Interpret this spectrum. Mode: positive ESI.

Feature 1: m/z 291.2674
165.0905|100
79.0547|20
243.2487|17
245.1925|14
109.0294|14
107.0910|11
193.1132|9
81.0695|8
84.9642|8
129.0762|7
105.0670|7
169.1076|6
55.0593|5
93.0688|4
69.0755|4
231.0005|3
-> Fragments with one fitting formula: 81.0695 C6H9+, 79.0547 C6H7+. Formula: undetermined. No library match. RT 1777 s.

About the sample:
Source given for the study: vinegar
Acquired on: Agilent 5977B,  TripleTOF5600
Run details: material: commercial vinegar
Title: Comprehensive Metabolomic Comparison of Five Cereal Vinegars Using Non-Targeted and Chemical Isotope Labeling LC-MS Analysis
Keywords: GC-MS, LC-MS
